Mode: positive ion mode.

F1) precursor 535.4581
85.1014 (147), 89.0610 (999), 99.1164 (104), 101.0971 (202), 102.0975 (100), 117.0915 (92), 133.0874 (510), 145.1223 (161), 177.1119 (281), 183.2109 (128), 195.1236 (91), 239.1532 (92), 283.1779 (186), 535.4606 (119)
Best ion formula, uncertain: C30H63O7+. Estimated probability 0.73. Observed at 428 s.
Annotated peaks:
- 85.1014: C6H13+
- 101.0971: C6H13O+
- 117.0915: C6H13O2+
- 145.1223: C8H17O2+
- 183.2109: C13H27+
- 195.1236: C8H19O5+
- 283.1779: C12H27O7+
- 535.4606: C30H63O7+ (precursor)
Chance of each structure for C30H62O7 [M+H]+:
- CCCCCCCCCCCCCCCCCCOCCOCCOCCOCCOCCOCCO, p=43%
- none of these, p=57%

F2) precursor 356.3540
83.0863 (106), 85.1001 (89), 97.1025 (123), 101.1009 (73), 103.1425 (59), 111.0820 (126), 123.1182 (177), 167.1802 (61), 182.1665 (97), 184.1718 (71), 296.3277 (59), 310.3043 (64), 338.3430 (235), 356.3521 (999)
Fragments with one fitting formula: 167.1802 C12H23+, 123.1182 C9H15+, 97.1025 C7H13+, 83.0863 C6H11+. Observed at 452 s.

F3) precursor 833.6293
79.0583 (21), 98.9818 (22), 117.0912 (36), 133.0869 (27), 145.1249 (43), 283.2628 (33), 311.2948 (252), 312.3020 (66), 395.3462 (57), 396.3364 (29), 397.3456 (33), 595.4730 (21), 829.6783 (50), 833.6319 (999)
Fragments with one fitting formula: 133.0869 C6H13O3+. Observed at 464 s.

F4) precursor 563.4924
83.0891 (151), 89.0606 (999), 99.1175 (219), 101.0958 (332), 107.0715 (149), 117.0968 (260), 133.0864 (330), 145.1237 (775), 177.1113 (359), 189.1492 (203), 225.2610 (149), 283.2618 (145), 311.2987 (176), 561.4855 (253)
Fragments with one fitting formula: 145.1237 C8H17O2+, 107.0715 C4H11O3+, 99.1175 C7H15+, 89.0606 C4H9O2+. Possible markers: 89.0606 (polyethylene glycol unit). Observed at 465 s.

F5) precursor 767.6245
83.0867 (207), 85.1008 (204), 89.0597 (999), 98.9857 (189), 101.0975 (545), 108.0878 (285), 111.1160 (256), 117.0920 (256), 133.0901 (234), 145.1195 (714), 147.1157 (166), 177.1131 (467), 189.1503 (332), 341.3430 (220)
Fragments with one fitting formula: 117.0920 C6H13O2+, 89.0597 C4H9O2+, 83.0867 C6H11+. Possible markers: 89.0597 (polyethylene glycol unit). Observed at 472 s.

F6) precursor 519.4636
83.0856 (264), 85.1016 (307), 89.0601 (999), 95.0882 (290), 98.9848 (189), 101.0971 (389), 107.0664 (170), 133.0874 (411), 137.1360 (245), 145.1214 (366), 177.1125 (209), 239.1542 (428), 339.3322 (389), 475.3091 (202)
Best ion formula, uncertain: C30H63O6+. Much of the strong signal is not assigned to this ion. Observed at 475 s.

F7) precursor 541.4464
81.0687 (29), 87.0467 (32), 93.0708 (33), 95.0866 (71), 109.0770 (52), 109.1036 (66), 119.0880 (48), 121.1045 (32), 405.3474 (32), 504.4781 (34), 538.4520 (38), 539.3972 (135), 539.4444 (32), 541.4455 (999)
Fragments with one fitting formula: 109.0770 C6H9N2+, 95.0866 C7H11+, 93.0708 C7H9+. Observed at 477 s.

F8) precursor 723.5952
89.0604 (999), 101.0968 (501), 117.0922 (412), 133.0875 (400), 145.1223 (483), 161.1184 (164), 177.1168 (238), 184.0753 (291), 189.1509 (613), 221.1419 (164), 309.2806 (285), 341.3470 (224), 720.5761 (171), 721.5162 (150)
Best ion formula, uncertain: C40H83O10+. A better scan would help confirm this. Estimated probability 0.73. Observed at 478 s.
Annotated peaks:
- 101.0968: C6H13O+
- 117.0922: C6H13O2+
- 145.1223: C8H17O2+
- 161.1184: C8H17O3+
- 309.2806: C20H37O2+
Chance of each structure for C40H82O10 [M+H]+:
- CCCCCCCCCCCCCCCCCCOCCOCCOCCOCCOCCOCCOCCOCCOCCOCCCC, p=13%
- CCCCCCCCCCCCOCCOCCOCCOCCOCCOCCOCCOCCOCCOCCCCCCCCCC, p=8%
- none of these, p=79%

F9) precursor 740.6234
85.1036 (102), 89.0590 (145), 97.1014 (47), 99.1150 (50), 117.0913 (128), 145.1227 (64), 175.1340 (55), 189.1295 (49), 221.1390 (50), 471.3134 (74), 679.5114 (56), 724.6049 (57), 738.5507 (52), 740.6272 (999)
Best ion formula, uncertain: C40H86NO10+. This ion alone may not settle the call. Observed at 478 s.

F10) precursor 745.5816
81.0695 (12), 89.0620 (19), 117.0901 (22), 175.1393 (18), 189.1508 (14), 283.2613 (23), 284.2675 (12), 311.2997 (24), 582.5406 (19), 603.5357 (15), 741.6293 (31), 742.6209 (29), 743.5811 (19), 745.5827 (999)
Best ion formula, uncertain: C40H82NaO10+. This ion alone may not settle the call. Observed at 479 s.

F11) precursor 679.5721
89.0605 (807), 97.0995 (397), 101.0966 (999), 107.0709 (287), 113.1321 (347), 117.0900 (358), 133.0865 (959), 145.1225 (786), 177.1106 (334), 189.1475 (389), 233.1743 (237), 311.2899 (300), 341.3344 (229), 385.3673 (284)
Best ion formula, uncertain: C38H79O9+. Observed at 484 s.

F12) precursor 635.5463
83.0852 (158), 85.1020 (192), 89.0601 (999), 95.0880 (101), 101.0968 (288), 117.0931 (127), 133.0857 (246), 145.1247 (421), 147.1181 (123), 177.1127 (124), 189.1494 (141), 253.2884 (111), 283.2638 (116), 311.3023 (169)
Best ion formula, uncertain: C36H75O8+. Estimated probability 0.57. Observed at 492 s.
Annotated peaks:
- 83.0852: C6H11+
- 85.1020: C6H13+
- 101.0968: C6H13O+
- 147.1181: C11H15+
- 189.1494: C10H21O3+
- 283.2638: C18H35O2+
Chance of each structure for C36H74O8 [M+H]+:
- CCCCCCCCCCCCCCCCCCOCCOCCOCCOCCOCCOCCOCCOCCCC, p=10%
- CCCCCCCCCCCCOCCCC(CCCCCCCC)C(CO)OCCOCCOCCOCCOCCO, p=5%
- none of these, p=85%

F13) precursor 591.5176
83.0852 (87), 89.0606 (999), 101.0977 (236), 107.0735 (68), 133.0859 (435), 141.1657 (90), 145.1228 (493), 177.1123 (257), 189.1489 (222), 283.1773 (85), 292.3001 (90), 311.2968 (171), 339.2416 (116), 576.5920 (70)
Tentatively CCCCCCCCCCCCCCCCCCOCCOCCOCCOCCOCCOCCOCCCC or a related isomer (C34H70O7, [M+H]+). Estimated probability 0.52. Observed at 501 s.
Annotated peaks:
- 83.0852: C6H11+
- 145.1228: C8H17O2+
- 189.1489: C10H21O3+
- 283.1773: C12H27O7+
- 311.2968: C20H39O2+
Chance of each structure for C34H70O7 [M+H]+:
- CCCCCCCCCCCCCCCCCCOCCOCCOCCOCCOCCOCCOCCCC, p=52%
- none of these, p=48%

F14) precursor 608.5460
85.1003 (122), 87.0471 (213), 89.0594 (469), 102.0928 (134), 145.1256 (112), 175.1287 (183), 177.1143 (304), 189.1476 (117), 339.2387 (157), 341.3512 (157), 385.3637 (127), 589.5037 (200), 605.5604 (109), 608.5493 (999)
Best ion formula, uncertain: C34H74NO7+. This ion alone may not settle the call. Observed at 501 s.

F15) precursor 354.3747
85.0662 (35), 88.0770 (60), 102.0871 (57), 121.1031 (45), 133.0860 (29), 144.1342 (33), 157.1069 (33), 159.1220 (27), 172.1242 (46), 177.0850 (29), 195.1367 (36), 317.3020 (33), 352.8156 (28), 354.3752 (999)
Fragments with one fitting formula: 88.0770 C4H10NO+. Observed at 510 s.

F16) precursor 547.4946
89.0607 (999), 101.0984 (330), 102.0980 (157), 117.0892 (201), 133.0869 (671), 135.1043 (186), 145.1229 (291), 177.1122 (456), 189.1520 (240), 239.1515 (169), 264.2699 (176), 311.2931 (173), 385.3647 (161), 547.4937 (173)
Likely formula C32H66O6 ([M+H]+, ion C32H67O6+). Estimated probability 0.75. Observed at 512 s.
Annotated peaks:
- 145.1229: C8H17O2+
- 547.4937: C32H67O6+ (precursor)
Chance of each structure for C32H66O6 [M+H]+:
- 2-[2-[2-[2-(2-docosoxyethoxy)ethoxy]ethoxy]ethoxy]ethanol, CCCCCCCCCCCCCCCCCCCCCCOCCOCCOCCOCCOCCO, p=31%
- CCCCCCCCCCCCCCCCCCOCCOCCOCCOCCOCCOCCCC, p=15%
- CCCCCCCCCCCCOCCOCCOCCCCCCCCCCCCOCCOCCO, p=8%
- CCCCCCCCCCCOCCOCCOCCOCCOCCOCCCCCCCCCCC, p=5%
- CCCCCCCCCCCCCCCCOCCOCCOCCOCCOCCOCCCCCC, p=4%
- none of these, p=37%

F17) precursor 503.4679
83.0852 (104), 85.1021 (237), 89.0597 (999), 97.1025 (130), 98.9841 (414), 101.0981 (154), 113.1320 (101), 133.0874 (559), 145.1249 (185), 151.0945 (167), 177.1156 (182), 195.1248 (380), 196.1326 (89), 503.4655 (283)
Best ion formula, uncertain: C30H63O5+. Estimated probability 0.51. Observed at 520 s.
Annotated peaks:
- 83.0852: C6H11+
- 85.1021: C6H13+
- 97.1025: C7H13+
- 503.4655: C30H63O5+ (precursor)

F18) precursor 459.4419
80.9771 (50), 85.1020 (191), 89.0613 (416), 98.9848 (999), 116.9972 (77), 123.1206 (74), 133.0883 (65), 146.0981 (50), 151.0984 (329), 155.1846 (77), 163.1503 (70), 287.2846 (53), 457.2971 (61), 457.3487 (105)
Best ion formula, uncertain: C28H59O4+. Much of the strong signal is not assigned to this ion. Observed at 527 s.

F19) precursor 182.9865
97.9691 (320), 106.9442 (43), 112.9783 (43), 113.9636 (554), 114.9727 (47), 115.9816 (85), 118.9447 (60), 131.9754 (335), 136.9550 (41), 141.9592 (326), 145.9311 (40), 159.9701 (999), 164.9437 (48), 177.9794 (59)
Reads as inorganic or metal-containing ion. Estimated probability 0.80. Observed at 677 s.

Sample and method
Sample origin: Homo sapiens
Mass spectrometer: maXis
Extract: 90% ethanol
Material: feces (swab extract)
Dataset: AMG 500 09202016
Accession: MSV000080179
